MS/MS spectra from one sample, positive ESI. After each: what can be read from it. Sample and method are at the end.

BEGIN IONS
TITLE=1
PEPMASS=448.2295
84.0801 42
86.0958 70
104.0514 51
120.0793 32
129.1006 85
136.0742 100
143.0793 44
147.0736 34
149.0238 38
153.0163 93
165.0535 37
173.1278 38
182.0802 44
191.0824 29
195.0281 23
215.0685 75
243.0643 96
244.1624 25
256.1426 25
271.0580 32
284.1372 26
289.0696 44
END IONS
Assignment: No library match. No formula scored well. By mass alone: 86.0958 C5H12N+, 84.0801 C5H10N+. Observed at 2.6 min.

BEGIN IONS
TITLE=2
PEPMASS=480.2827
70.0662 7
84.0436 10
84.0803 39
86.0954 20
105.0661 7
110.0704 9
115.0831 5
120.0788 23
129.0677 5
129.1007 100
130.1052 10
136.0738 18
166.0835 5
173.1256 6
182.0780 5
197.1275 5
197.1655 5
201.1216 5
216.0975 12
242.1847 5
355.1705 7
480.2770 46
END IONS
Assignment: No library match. No formula scored well. By mass alone: 86.0954 C5H12N+, 84.0803 C5H10N+, 70.0662 C4H8N+. Observed at 2.6 min.

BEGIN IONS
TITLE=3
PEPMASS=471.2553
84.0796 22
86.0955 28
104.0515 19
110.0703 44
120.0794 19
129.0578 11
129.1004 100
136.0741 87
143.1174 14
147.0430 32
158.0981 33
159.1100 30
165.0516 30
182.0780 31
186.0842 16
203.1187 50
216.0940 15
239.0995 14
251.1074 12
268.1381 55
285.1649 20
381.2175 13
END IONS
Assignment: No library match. No formula scored well. By mass alone: 86.0955 C5H12N+, 84.0796 C5H10N+. Observed at 2.7 min.

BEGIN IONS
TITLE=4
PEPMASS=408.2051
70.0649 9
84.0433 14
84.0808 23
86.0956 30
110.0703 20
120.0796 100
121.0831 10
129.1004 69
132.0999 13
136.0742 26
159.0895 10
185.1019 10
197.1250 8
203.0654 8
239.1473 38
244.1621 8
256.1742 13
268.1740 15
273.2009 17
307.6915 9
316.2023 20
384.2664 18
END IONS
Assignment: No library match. No formula scored well. By mass alone: 86.0956 C5H12N+, 84.0808 C5H10N+, 70.0649 C4H8N+. Observed at 2.7 min.

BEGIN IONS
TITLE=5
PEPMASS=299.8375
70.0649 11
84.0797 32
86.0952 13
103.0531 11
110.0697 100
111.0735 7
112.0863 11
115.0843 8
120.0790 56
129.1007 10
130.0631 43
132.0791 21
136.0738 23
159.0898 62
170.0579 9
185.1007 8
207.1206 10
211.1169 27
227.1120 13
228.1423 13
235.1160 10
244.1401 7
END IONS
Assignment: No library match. No formula scored well. By mass alone: 86.0952 C5H12N+, 84.0797 C5H10N+, 70.0649 C4H8N+. Observed at 2.8 min.

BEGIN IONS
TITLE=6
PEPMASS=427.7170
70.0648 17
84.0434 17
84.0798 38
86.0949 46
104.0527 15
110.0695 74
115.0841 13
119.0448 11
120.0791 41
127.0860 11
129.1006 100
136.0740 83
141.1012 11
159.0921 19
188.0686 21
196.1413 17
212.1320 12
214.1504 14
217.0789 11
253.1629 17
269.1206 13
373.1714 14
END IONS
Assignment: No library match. No formula scored well. By mass alone: 86.0949 C5H12N+, 84.0798 C5H10N+, 70.0648 C4H8N+. Observed at 2.8 min.

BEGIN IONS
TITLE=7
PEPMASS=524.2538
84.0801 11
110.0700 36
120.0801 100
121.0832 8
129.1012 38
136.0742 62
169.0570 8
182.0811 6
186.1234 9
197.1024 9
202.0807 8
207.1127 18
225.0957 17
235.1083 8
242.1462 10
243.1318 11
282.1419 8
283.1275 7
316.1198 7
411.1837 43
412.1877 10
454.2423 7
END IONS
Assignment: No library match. No formula scored well. By mass alone: 84.0801 C5H10N+. Observed at 2.8 min.

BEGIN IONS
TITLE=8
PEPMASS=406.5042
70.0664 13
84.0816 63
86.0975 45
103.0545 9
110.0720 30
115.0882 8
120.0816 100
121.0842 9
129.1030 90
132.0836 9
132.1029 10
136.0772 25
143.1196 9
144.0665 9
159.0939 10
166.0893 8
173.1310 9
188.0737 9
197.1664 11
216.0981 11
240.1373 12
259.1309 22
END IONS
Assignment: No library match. No formula scored well. By mass alone: 103.0545 C8H7+, 84.0816 C5H10N+. Observed at 3.0 min.

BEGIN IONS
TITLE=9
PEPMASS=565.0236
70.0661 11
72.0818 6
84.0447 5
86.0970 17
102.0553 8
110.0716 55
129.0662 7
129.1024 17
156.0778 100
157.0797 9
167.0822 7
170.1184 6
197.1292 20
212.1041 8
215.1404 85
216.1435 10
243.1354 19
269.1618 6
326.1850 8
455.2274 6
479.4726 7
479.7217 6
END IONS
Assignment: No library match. No formula scored well. By mass alone: 102.0553 C4H8NO2+, 86.0970 C5H12N+, 84.0447 C4H6NO+, 72.0818 C4H10N+, 70.0661 C4H8N+. Observed at 3.1 min.

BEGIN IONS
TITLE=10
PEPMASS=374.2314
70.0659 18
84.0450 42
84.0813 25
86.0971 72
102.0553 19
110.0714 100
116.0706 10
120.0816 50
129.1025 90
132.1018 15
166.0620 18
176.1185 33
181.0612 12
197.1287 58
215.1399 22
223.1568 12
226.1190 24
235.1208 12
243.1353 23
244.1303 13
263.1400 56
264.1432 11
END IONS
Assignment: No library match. No formula scored well. By mass alone: 116.0706 C5H10NO2+, 102.0553 C4H8NO2+, 86.0971 C5H12N+, 84.0813 C5H10N+, 84.0450 C4H6NO+, 70.0659 C4H8N+. Observed at 3.1 min.

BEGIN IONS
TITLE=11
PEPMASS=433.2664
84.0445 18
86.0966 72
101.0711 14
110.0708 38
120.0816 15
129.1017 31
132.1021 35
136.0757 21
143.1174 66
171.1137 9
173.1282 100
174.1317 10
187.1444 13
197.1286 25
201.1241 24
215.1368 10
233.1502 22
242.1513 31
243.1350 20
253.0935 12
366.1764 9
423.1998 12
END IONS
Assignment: Ion C19H37N4O7+, likely [M+H]+ of C19H36N4O7; structure open. A better scan would help confirm this. Estimated probability 0.76. Observed at 3.2 min.
Peak assignments: m/z 84.0445 C4H6NO+ | m/z 86.0966 C5H12N+ | m/z 101.0711 C4H9N2O+ | m/z 110.0708 C5H8N3+ | m/z 132.1021 C6H14NO2+ | m/z 136.0757 C8H10NO+ | m/z 143.1174 C7H15N2O+ | m/z 173.1282 C8H17N2O2+ | m/z 187.1444 C9H19N2O2+ | m/z 197.1286 C10H17N2O2+ | m/z 215.1368 C10H19N2O3+ | m/z 242.1513 C16H20NO+ | m/z 243.1350 C16H19O2+

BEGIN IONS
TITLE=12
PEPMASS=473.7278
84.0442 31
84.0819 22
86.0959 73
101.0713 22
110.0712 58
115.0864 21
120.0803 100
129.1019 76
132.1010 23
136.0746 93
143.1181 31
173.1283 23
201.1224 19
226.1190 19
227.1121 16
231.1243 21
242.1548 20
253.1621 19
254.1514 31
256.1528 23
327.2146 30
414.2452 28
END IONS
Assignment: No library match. No formula scored well. By mass alone: 143.1181 C7H15N2O+, 115.0864 C5H11N2O+, 101.0713 C4H9N2O+, 86.0959 C5H12N+, 84.0442 C4H6NO+. Observed at 3.3 min.

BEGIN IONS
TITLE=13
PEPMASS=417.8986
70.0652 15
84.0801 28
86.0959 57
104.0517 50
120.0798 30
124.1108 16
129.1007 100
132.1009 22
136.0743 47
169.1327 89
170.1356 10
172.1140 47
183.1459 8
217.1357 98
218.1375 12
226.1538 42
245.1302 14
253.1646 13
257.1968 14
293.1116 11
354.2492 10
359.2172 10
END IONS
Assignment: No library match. No formula scored well. By mass alone: 86.0959 C5H12N+, 84.0801 C5H10N+, 70.0652 C4H8N+. Observed at 3.4 min.

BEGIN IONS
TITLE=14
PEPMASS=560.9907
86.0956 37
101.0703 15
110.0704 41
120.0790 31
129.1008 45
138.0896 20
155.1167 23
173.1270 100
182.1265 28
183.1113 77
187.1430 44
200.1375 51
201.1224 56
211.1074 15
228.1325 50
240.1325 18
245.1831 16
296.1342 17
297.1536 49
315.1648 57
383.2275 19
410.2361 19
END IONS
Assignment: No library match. No formula scored well. By mass alone: 101.0703 C4H9N2O+, 86.0956 C5H12N+. Observed at 3.4 min.

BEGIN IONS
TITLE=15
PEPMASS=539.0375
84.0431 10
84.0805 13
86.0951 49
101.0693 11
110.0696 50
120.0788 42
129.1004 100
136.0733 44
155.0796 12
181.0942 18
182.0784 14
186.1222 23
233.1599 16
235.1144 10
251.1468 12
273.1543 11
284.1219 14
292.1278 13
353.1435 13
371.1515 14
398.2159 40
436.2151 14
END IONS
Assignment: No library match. No formula scored well. By mass alone: 101.0693 C4H9N2O+, 86.0951 C5H12N+, 84.0805 C5H10N+. Observed at 3.5 min.

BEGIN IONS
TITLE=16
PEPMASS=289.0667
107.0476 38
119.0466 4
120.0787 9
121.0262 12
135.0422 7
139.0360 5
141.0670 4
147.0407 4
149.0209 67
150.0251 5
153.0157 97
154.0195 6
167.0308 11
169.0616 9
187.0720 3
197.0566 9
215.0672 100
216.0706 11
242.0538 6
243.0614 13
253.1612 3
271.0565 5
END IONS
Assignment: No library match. Tentative formulas, best first: C13H14NaO6+ (90% of fragment height). Precursor loses CH2O2 to 243.0614, C2H2O3 to 215.0672. Observed at 3.6 min.

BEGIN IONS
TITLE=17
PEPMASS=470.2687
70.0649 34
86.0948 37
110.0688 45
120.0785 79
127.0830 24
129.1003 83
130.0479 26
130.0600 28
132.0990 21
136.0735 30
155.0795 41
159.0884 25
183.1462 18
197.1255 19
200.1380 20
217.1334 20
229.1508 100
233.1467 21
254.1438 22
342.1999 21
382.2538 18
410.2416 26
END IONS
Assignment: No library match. No formula scored well. By mass alone: 86.0948 C5H12N+, 70.0649 C4H8N+. Observed at 3.6 min.

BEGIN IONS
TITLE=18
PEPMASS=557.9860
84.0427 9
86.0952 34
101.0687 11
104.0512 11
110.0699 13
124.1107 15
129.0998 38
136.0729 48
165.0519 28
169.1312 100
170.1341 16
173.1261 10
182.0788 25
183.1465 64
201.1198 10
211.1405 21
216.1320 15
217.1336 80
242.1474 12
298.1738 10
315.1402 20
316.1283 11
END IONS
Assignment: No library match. No formula scored well. By mass alone: 86.0952 C5H12N+. Observed at 3.6 min.

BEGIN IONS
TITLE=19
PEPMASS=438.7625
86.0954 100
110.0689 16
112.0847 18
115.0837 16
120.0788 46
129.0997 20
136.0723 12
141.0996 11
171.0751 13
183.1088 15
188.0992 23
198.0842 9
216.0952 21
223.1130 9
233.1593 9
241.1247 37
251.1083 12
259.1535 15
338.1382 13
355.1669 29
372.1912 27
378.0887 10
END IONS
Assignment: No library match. No formula scored well. By mass alone: 86.0954 C5H12N+. Observed at 3.7 min.

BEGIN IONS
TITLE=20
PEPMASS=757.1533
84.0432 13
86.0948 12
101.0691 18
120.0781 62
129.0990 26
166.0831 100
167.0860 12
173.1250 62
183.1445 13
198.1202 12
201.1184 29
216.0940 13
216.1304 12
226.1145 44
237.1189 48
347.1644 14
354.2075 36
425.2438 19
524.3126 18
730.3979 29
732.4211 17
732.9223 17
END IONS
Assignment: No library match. No formula scored well. By mass alone: 101.0691 C4H9N2O+, 86.0948 C5H12N+. Observed at 3.7 min.

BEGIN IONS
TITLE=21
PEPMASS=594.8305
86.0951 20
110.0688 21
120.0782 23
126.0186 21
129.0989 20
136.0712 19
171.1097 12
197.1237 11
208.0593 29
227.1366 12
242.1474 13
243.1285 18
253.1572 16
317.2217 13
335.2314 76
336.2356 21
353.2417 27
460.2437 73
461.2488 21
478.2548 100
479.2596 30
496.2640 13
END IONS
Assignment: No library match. No formula scored well. By mass alone: 126.0186 C5H4NO3+, 86.0951 C5H12N+. Observed at 3.8 min.

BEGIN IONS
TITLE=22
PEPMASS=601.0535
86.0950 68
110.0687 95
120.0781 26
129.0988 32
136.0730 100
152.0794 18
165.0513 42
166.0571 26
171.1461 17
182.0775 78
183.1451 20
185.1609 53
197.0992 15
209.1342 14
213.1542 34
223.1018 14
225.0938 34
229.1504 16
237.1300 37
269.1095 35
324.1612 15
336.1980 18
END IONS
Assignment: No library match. No formula scored well. By mass alone: 86.0950 C5H12N+. Observed at 3.8 min.

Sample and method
Organism: Mus musculus
MS platform: impact
Preparation in this study: C18 reversed-phase UHPLC, Bruker Maxis Impact QTOF, positive polarity data-dependent MS/MS; 5 µL injection; samples in 96-well plates.
Method: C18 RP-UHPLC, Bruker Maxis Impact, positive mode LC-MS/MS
